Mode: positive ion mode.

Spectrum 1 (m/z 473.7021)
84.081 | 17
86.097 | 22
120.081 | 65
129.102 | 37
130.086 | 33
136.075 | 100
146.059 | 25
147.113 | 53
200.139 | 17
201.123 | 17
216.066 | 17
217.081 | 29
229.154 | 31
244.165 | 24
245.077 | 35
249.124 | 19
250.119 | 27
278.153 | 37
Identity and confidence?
Low-mass fragments fit 86.097 C5H12N+, 84.081 C5H10N+. Often a marker: 86.097 (leucine or isoleucine immonium), 84.081 (lysine or pipecolate immonium); isomers are possible. No confident formula. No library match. Observed at 3.0 min.

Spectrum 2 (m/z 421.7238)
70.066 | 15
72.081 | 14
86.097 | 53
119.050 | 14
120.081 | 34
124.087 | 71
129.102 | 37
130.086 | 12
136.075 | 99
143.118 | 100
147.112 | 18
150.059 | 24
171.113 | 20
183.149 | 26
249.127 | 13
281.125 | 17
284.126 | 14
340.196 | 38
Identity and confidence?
Low-mass fragments fit 86.097 C5H12N+, 72.081 C4H10N+, 70.066 C4H8N+. Often a marker: 86.097 (leucine or isoleucine immonium), 70.066 (proline immonium); isomers are possible. No confident formula. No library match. Observed at 3.0 min.

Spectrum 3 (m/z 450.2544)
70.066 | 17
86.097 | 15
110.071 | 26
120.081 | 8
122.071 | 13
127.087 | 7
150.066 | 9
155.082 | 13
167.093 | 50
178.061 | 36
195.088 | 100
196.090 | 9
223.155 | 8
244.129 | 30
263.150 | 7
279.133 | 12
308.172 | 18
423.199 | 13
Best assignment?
Low-mass fragments fit 86.097 C5H12N+, 70.066 C4H8N+. Often a marker: 86.097 (leucine or isoleucine immonium), 70.066 (proline immonium); isomers are possible. No confident formula. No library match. Observed at 3.0 min.

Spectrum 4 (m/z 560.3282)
86.097 | 24 <C5H12N+>
183.113 | 9 <C9H15N2O2+>
185.165 | 100 <C10H21N2O+>
186.168 | 13
197.129 | 23 <C10H17N2O2+>
200.139 | 11 <C9H18N3O2+>
201.124 | 10 <C9H17N2O3+>
213.160 | 96 <C11H21N2O2+>
214.162 | 13
215.139 | 52 <C10H19N2O3+>
219.134 | 12 <C9H19N2O4+>
229.119 | 20 <C10H17N2O4+>
229.155 | 23 <C11H21N2O3+>
243.134 | 19 <C11H19N2O4+>
279.134 | 17 <C14H19N2O4+>
312.157 | 8 <C14H22N3O5+>
342.202 | 69
343.205 | 11
What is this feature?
[M+H]+ of C25H45N5O9; a weak lead is CCC(C)C(NC(=O)C(NC(=O)C(CC(C)C)NC(=O)C(N)CCC(=O)O)C(C)C)C(=O)NC(CO)C(=O)O or something close to it. Observed at 2.9 min.

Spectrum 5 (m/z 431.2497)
86.097 | 100 <C5H12N+>
120.081 | 28
129.103 | 33
136.076 | 29
147.112 | 24 <C6H15N2O2+>
159.091 | 37 <C10H11N2+>
173.128 | 56 <C8H17N2O2+>
187.144 | 27 <C9H19N2O2+>
197.128 | 30 <C10H17N2O2+>
199.108 | 31 <C9H15N2O3+>
201.124 | 73 <C9H17N2O3+>
215.139 | 26 <C10H19N2O3+>
227.103 | 41 <C10H15N2O4+>
229.119 | 30 <C10H17N2O4+>
229.154 | 23 <C11H21N2O3+>
237.124 | 26 <C12H17N2O3+>
269.139 | 26 <C14H21O5+>
270.124 | 38
What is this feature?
C19H35N4O7+; most likely C19H34N4O7 as [M+H]+. No structure assigned. Observed at 3.0 min.

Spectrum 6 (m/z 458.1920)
86.097 | 4 <C5H12N+>
102.055 | 5 <C4H8NO2+>
119.049 | 4
120.081 | 12
136.076 | 100
137.079 | 9
166.087 | 14 <C9H12NO2+>
201.124 | 4
202.087 | 3
215.139 | 9 <C10H19N2O3+>
229.119 | 3
229.155 | 3
231.113 | 9 <C13H15N2O2+>
243.134 | 5 <C11H19N2O4+>
265.118 | 21 <C13H17N2O4+>
266.121 | 3
277.118 | 13 <C14H17N2O4+>
293.114 | 4 <C14H17N2O5+>
Identity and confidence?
[M+H]+ of C23H27N3O7; a weak lead is Tyr-Glu-Phe, NC(Cc1ccc(O)cc1)C(=O)NC(CCC(=O)O)C(=O)NC(Cc1ccccc1)C(=O)O or something close to it. Observed at 3.1 min.
Chance of each structure for C23H27N3O7 [M+H]+: Tyr-Glu-Phe, NC(Cc1ccc(O)cc1)C(=O)NC(CCC(=O)O)C(=O)NC(Cc1ccccc1)C(=O)O 63%; Tyr-Phe-Glu, NC(Cc1ccc(O)cc1)C(=O)NC(Cc1ccccc1)C(=O)NC(CCC(=O)O)C(=O)O 4%; other 33%

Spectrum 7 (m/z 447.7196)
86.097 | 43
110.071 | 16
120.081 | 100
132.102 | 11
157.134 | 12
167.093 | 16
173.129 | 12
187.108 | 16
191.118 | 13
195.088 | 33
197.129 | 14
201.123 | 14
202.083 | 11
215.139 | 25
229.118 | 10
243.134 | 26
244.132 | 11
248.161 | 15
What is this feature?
Low-mass fragments fit 86.097 C5H12N+. No confident formula. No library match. Observed at 3.0 min.

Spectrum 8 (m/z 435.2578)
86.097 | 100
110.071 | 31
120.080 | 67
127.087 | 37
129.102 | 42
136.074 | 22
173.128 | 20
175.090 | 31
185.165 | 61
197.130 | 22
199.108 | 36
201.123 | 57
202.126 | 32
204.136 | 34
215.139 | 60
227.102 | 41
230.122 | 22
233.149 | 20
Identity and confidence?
Low-mass fragments fit 86.097 C5H12N+. Often a marker: 86.097 (leucine or isoleucine immonium); isomers are possible. No confident formula. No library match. Observed at 2.9 min.

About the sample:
Organism or sample type: Mus musculus
Acquired on: impact
This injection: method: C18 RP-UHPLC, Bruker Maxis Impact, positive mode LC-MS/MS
Tags: GNPS, Metabolomics, mus musculus
